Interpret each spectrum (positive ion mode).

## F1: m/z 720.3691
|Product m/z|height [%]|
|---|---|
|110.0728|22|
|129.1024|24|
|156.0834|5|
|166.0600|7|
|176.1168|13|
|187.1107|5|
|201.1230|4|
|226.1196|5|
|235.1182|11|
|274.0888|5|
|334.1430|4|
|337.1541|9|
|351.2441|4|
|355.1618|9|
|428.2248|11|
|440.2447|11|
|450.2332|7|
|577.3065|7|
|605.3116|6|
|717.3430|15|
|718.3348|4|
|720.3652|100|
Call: No confident match or formula. RT 115 s.

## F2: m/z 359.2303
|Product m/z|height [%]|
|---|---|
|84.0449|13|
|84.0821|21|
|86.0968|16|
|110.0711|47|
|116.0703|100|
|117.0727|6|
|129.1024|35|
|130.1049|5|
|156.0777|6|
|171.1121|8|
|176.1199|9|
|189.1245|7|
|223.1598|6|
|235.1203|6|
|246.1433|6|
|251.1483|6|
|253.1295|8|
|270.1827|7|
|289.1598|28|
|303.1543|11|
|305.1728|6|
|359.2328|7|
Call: C16H31N4O5+; most likely C16H30N4O5 as [M+H]+. No structure assigned. A better scan would help confirm this. Confidence 0.85. RT 116 s.
Peaks:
- 359.2328: precursor
- 270.1827: C13H24N3O3+
- 189.1245: C8H17N2O3+
- 171.1121: C8H15N2O2+
- 156.0777: C6H10N3O2+
- 129.1024: C6H13N2O+
- 116.0703: C5H10NO2+
- 110.0711: C5H8N3+
- 86.0968: C5H12N+
- 84.0449: C4H6NO+

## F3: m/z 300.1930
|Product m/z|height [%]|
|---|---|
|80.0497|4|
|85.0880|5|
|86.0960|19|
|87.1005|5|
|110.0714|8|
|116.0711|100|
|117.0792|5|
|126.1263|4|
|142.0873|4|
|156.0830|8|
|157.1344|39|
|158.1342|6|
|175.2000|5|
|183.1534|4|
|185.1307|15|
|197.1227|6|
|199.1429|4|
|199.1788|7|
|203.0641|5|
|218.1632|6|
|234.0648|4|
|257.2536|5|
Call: Ion formula probably C14H26N3O4+. Likely class: Carboxylic acids and derivatives. Confidence 0.60. RT 116 s.
Peaks:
- 157.1344: C8H17N2O+
- 116.0711: C5H10NO2+
- 110.0714: C5H8N3+
- 86.0960: C5H12N+
Structure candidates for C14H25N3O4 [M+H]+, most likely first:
- Leu-Ala-Pro, CC(C)CC(N)C(=O)NC(C)C(=O)N1CCCC1C(=O)O 15%
- Ile-Ala-Pro, CCC(C)C(N)C(=O)NC(C)C(=O)N1CCCC1C(=O)O 11%
- Ala-Ile-Pro, CCC(C)C(NC(=O)C(C)N)C(=O)N1CCCC1C(=O)O 10%
- Ala-Leu-Pro, CC(C)CC(NC(=O)C(C)N)C(=O)N1CCCC1C(=O)O 9%
- not listed 55%

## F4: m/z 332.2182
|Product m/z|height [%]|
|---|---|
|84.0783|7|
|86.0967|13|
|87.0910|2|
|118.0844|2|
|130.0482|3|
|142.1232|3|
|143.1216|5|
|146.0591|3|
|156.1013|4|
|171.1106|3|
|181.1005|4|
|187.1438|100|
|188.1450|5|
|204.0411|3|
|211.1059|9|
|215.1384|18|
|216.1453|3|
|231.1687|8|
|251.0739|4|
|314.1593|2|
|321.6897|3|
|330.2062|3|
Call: C15H30N3O5+; most likely C15H29N3O5 as [M+H]+. No structure assigned. A better scan would help confirm this. Confidence 0.87. RT 116 s.
Peaks:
- 215.1384: C10H19N2O3+
- 187.1438: C9H19N2O2+
- 86.0967: C5H12N+
Structure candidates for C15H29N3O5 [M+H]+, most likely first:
- Thr-Leu-Val, CC(C)CC(NC(=O)C(N)C(C)O)C(=O)NC(C(=O)O)C(C)C 13%
- Thr-Ile-Val, CCC(C)C(NC(=O)C(N)C(C)O)C(=O)NC(C(=O)O)C(C)C 9%
- not listed 78%

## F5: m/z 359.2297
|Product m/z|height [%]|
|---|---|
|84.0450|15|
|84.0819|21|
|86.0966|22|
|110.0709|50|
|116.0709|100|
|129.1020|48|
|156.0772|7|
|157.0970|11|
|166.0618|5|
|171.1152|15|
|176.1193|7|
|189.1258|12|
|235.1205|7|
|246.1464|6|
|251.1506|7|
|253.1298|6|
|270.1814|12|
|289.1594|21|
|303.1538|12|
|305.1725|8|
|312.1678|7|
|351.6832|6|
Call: C16H31N4O5+; most likely C16H30N4O5 as [M+H]+. No structure assigned. Likely class: Polypeptides. A better scan would help confirm this. Confidence 0.91. RT 117 s.
Peaks:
- 270.1814: C13H24N3O3+
- 189.1258: C11H15N3+•
- 176.1193: C10H14N3+
- 166.0618: C7H8N3O2+
- 157.0970: C7H13N2O2+
- 156.0772: C6H10N3O2+
- 129.1020: C6H13N2O+
- 116.0709: C5H10NO2+
- 110.0709: C5H8N3+
- 86.0966: C5H12N+
- 84.0819: C5H10N+
- 84.0450: C4H6NO+

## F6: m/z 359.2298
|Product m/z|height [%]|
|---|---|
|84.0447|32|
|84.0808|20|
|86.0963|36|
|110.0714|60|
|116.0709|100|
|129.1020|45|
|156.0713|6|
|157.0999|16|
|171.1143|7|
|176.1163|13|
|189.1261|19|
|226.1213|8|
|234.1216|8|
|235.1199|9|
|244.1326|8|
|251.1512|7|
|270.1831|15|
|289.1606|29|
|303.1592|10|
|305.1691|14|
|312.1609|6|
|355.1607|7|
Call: C16H31N4O5+; most likely C16H30N4O5 as [M+H]+. No structure assigned. A better scan would help confirm this. Confidence 0.88. RT 118 s.
Peaks:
- 244.1326: C15H18NO2+
- 189.1261: C11H15N3+•
- 129.1020: C6H13N2O+
- 116.0709: C5H10NO2+
- 110.0714: C5H8N3+
- 86.0963: C5H12N+
- 84.0808: C5H10N+
- 84.0447: C4H6NO+

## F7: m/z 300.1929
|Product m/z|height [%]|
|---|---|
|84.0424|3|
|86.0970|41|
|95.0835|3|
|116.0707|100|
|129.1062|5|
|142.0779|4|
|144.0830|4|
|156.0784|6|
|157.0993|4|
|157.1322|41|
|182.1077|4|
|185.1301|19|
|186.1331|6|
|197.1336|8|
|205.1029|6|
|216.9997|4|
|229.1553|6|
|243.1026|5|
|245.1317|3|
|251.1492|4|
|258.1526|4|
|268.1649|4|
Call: C14H26N3O4+; most likely C14H25N3O4 as [M+H]+. No structure assigned. A better scan would help confirm this. Confidence 0.91. RT 119 s.
Peaks:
- 229.1553: C11H21N2O3+
- 116.0707: C5H10NO2+
- 86.0970: C5H12N+
Structure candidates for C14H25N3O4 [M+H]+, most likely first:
- Ala-Ile-Pro, CCC(C)C(NC(=O)C(C)N)C(=O)N1CCCC1C(=O)O 12%
- Ala-Leu-Pro, CC(C)CC(NC(=O)C(C)N)C(=O)N1CCCC1C(=O)O 12%
- Leu-Ala-Pro, CC(C)CC(N)C(=O)NC(C)C(=O)N1CCCC1C(=O)O 10%
- Ile-Ala-Pro, CCC(C)C(N)C(=O)NC(C)C(=O)N1CCCC1C(=O)O 6%
- not listed 60%

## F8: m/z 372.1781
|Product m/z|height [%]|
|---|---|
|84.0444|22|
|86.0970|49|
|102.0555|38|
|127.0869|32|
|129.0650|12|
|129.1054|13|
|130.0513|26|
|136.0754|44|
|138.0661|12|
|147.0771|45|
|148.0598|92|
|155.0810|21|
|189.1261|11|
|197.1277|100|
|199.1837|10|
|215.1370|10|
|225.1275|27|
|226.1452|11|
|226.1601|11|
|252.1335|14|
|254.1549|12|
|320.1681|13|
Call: C16H26N3O7+; most likely C16H25N3O7 as [M+H]+. No structure assigned. A better scan would help confirm this. Confidence 0.76. RT 120 s.
Peaks:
- 252.1335: C12H18N3O3+
- 226.1452: C12H20NO3+
- 225.1275: C14H15N3+•
- 197.1277: C10H17N2O2+
- 189.1261: C11H15N3+•
- 155.0810: C7H11N2O2+
- 148.0598: C5H10NO4+
- 147.0771: C5H11N2O3+
- 138.0661: C6H8N3O+
- 136.0754: C8H10NO+
- 129.0650: C5H9N2O2+
- 127.0869: C6H11N2O+
- 102.0555: C4H8NO2+
- 86.0970: C5H12N+
- 84.0444: C4H6NO+
Structure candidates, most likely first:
- CC(C)CC(NC(=O)C1CCC(=O)N1)C(=O)NC(CCC(=O)O)C(=O)O as [M+H]+ (in silico) 12%
- Glu-Leu-Glu, CC(C)CC(NC(=O)C(N)CCC(=O)O)C(=O)NC(CCC(=O)O)C(=O)O as [M+H-H2O]+ 8%
- not listed 80%

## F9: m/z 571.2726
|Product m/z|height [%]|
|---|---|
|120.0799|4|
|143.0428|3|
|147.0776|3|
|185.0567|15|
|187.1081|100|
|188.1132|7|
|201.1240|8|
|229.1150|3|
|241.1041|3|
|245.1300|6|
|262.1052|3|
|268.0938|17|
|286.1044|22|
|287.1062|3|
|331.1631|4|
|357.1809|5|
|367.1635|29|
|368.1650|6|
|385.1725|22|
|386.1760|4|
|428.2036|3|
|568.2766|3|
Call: C24H39N6O10+; most likely C24H38N6O10 as [M+H]+. No structure assigned. Confidence 0.79. RT 120 s.
Peaks:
- 385.1725: C16H25N4O7+
- 357.1809: C20H25N2O4+
- 286.1044: C11H16N3O6+
- 268.0938: C11H14N3O5+
- 245.1300: C14H17N2O2+
- 201.1240: C9H17N2O3+
- 187.1081: C8H15N2O3+
- 120.0799: C8H10N+

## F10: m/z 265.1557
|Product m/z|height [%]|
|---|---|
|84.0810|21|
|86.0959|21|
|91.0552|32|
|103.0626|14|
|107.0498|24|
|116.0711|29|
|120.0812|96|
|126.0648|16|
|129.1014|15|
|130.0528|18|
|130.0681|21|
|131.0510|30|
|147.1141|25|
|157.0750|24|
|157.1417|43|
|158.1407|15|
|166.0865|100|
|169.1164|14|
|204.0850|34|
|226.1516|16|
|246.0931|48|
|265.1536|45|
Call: Ion formula probably C14H21N2O3+. RT 120 s.

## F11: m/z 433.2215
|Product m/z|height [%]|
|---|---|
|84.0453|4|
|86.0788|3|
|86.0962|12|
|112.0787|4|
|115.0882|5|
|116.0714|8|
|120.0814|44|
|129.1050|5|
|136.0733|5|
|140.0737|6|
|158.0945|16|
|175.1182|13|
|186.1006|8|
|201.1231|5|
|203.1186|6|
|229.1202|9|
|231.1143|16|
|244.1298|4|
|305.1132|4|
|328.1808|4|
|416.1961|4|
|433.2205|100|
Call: C20H29N6O5+; most likely C20H28N6O5 as [M+H]+. No structure assigned. Confidence 0.75. RT 120 s.
Peaks:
- 433.2205: precursor
- 416.1961: C20H26N5O5+
- 305.1132: C15H17N2O5+
- 244.1298: C10H18N3O4+
- 231.1143: C13H15N2O2+
- 229.1202: C11H13N6+
- 203.1186: C12H15N2O+
- 201.1231: C9H17N2O3+
- 175.1182: C6H15N4O2+
- 120.0814: C8H10N+
- 116.0714: C5H10NO2+
- 86.0962: C5H12N+
- 84.0453: C4H6NO+
Structure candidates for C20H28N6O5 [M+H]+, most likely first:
- PyroGlu-Phe-Arg, NC(N)=NCCCC(NC(=O)C(Cc1ccccc1)NC(=O)C1CCC(=O)N1)C(=O)O 38%
- not listed 62%

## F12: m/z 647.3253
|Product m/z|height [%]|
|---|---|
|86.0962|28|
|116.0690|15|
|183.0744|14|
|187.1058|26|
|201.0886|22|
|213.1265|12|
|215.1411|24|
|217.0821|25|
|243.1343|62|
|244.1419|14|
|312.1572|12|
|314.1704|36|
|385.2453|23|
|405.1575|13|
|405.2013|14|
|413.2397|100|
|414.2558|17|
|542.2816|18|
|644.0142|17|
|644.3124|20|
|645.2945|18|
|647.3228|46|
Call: Ion formula probably C27H47N6O12+. Confidence 0.67. RT 120 s.
Peaks:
- 647.3228: precursor
- 542.2816: C24H40N5O9+
- 414.2558: C15H36N5O8+
- 405.1575: C10H25N6O11+
- 314.1704: C14H24N3O5+
- 244.1419: C9H18N5O3+
- 217.0821: C8H13N2O5+
- 215.1411: C13H17N3+•
- 86.0962: C5H12N+
Structure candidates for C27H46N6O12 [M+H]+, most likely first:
- CCC(C)C(NC(=O)CNC(=O)C(CC(C)C)NC(=O)C(N)CCC(=O)O)C(=O)NC(CCC(=O)O)C(=O)NC(CO)C(=O)O (in silico) 11%
- not listed 89%

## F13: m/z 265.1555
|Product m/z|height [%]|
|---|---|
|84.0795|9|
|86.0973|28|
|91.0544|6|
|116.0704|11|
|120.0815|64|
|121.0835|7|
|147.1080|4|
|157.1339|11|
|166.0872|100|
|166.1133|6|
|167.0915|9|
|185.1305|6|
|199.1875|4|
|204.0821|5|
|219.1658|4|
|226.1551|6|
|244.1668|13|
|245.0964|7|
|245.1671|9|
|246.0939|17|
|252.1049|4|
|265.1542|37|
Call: C14H21N2O3+; most likely C14H20N2O3 as [M+H]+. No structure assigned. A better scan would help confirm this. Confidence 0.78. RT 121 s.
Peaks:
- 265.1542: precursor
- 166.0872: C9H12NO2+
- 157.1339: C8H17N2O+
- 120.0815: C8H10N+
- 116.0704: C5H10NO2+
- 91.0544: C7H7+
- 86.0973: C5H12N+

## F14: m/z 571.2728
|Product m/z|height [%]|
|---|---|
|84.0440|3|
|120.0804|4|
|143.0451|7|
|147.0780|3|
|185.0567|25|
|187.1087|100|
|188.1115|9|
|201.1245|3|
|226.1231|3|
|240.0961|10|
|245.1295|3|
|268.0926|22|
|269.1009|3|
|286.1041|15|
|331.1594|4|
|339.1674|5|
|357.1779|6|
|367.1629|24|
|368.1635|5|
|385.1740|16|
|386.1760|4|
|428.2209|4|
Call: C24H39N6O10+; most likely C24H38N6O10 as [M+H]+. No structure assigned. Confidence 0.80. RT 121 s.
Peaks:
- 367.1629: C16H23N4O6+
- 286.1041: C11H16N3O6+
- 268.0926: C11H14N3O5+
- 187.1087: C8H15N2O3+
- 143.0451: C5H7N2O3+

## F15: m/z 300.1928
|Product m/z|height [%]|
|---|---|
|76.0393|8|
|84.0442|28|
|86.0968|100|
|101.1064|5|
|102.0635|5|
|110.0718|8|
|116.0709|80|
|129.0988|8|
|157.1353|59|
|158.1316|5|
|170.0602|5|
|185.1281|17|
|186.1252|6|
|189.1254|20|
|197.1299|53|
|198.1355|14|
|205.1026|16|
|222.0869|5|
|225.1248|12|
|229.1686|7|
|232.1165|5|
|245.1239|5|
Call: Ion formula probably C14H26N3O4+. Confidence 0.58. RT 121 s.
Peaks:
- 225.1248: C11H17N2O3+
- 197.1299: C10H17N2O2+
- 189.1254: C11H15N3+•
- 185.1281: C9H17N2O2+
- 116.0709: C5H10NO2+
- 110.0718: C5H8N3+
- 101.1064: C5H13N2+
- 86.0968: C5H12N+
- 84.0442: C4H6NO+
- 76.0393: C2H6NO2+
Structure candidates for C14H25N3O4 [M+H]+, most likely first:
- Leu-Ala-Pro, CC(C)CC(N)C(=O)NC(C)C(=O)N1CCCC1C(=O)O 18%
- Ala-Ile-Pro, CCC(C)C(NC(=O)C(C)N)C(=O)N1CCCC1C(=O)O 10%
- Ile-Ala-Pro, CCC(C)C(N)C(=O)NC(C)C(=O)N1CCCC1C(=O)O 10%
- Ala-Leu-Pro, CC(C)CC(NC(=O)C(C)N)C(=O)N1CCCC1C(=O)O 8%
- not listed 54%

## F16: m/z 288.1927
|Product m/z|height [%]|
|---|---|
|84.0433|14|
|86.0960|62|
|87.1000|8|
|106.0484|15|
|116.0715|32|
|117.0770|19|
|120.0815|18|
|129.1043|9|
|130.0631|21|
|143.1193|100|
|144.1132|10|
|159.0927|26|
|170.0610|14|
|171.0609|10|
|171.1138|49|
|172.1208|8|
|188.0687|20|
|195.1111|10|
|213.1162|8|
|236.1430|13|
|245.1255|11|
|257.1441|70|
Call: The ion is C13H26N3O4+. A better scan would help confirm this. RT 122 s.

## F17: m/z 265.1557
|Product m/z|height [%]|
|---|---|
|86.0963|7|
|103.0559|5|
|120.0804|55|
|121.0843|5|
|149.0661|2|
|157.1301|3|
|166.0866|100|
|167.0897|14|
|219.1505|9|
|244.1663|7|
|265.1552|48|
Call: Tentatively 2-(5-aminopentanoylamino)-3-phenylpropanoic acid, NCCCCC(=O)NC(Cc1ccccc1)C(=O)O or a related isomer (C14H20N2O3, [M+H]+). Likely class: Carboxylic acids and derivatives. Confidence 0.51. RT 123 s.
Peaks:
- 265.1552: precursor
- 219.1505: C13H19N2O+
- 166.0866: C9H12NO2+
- 120.0804: C8H10N+
- 86.0963: C5H12N+
Structure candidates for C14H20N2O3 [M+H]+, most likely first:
- 2-(5-aminopentanoylamino)-3-phenylpropanoic acid, NCCCCC(=O)NC(Cc1ccccc1)C(=O)O 24%
- 2-(4-aminopentanoylamino)-3-phenylpropanoic acid, CC(N)CCC(=O)NC(Cc1ccccc1)C(=O)O 11%
- 2-[(4-amino-2-methylbutanoyl)amino]-3-phenylpropanoic acid, CC(CCN)C(=O)NC(Cc1ccccc1)C(=O)O 4%
- not listed 61%

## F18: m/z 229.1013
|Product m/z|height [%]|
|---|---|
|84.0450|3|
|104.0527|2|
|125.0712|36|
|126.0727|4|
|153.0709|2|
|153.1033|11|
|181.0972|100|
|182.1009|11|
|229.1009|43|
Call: Tentatively cyclo(methionylpropyl), CSCCC1NC(=O)C2CCCN2C1=O or a related isomer (C10H16N2O2S, [M+H]+). Confidence 0.60. RT 123 s.
Peaks:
- 229.1009: precursor
- 181.0972: C9H13N2O2+
- 153.1033: C8H13N2O+
- 125.0712: C6H9N2O+
Structure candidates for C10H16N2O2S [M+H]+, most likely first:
- cyclo(methionylpropyl), CSCCC1NC(=O)C2CCCN2C1=O 60%
- not listed 40%

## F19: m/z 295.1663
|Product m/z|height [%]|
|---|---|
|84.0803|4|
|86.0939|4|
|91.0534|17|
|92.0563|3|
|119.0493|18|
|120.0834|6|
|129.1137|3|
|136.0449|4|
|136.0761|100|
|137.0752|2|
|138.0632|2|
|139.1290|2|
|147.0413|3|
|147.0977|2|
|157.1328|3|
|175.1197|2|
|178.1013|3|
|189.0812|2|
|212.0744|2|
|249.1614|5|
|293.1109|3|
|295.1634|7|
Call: [M+H]+ of C15H22N2O4; probably H-Tyr-Leu-OH, CC(C)CC(NC(=O)C(N)Cc1ccc(O)cc1)C(=O)O or a near isomer. Likely class: Carboxylic acids and derivatives. Confidence 0.90. RT 123 s.
Peaks:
- 295.1634: precursor
- 249.1614: C14H21N2O2+
- 136.0761: C8H10NO+
- 119.0493: C8H7O+
- 91.0534: C7H7+
Structure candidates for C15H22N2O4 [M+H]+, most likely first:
- H-Tyr-Leu-OH, CC(C)CC(NC(=O)C(N)Cc1ccc(O)cc1)C(=O)O 38%
- H-Tyr-Ile-OH, CCC(C)C(NC(=O)C(N)Cc1ccc(O)cc1)C(=O)O 9%
- not listed 53%

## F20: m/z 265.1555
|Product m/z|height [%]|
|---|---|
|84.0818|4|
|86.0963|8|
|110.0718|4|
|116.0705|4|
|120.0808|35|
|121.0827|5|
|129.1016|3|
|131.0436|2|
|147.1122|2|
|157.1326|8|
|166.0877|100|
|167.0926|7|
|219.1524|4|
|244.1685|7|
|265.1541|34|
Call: The ion is C14H21N2O3+. A better scan would help confirm this. RT 124 s.

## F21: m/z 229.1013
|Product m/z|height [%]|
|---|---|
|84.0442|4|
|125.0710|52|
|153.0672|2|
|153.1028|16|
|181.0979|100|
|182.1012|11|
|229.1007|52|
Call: Tentatively cyclo(methionylpropyl), CSCCC1NC(=O)C2CCCN2C1=O or a related isomer (C10H16N2O2S, [M+H]+). Confidence 0.60. RT 124 s.
Peaks:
- 229.1007: precursor
- 181.0979: C9H13N2O2+
- 153.1028: C8H13N2O+
- 125.0710: C6H9N2O+
- 84.0442: C4H6NO+
Structure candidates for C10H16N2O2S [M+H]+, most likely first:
- cyclo(methionylpropyl), CSCCC1NC(=O)C2CCCN2C1=O 60%
- not listed 40%

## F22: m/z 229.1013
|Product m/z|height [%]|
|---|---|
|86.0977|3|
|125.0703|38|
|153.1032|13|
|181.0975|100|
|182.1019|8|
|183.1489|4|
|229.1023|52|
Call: Tentatively cyclo(methionylpropyl), CSCCC1NC(=O)C2CCCN2C1=O or a related isomer (C10H16N2O2S, [M+H]+). Confidence 0.59. RT 125 s.
Peaks:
- 229.1023: precursor
- 181.0975: C9H13N2O2+
- 153.1032: C8H13N2O+
- 125.0703: C6H9N2O+
Structure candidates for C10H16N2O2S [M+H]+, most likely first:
- cyclo(methionylpropyl), CSCCC1NC(=O)C2CCCN2C1=O 59%
- not listed 41%

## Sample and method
Source: Escherichia coli
Mass spectrometer: maXis 4G
Preparation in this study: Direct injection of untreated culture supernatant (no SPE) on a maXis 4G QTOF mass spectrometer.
This injection: setting: American Gut bloom isolates; extract: untreated, no SPE; method: direct injection, maXis 4G; material: culture supernatant
Project: AMG Bloom Attack untreated supernatant
Repository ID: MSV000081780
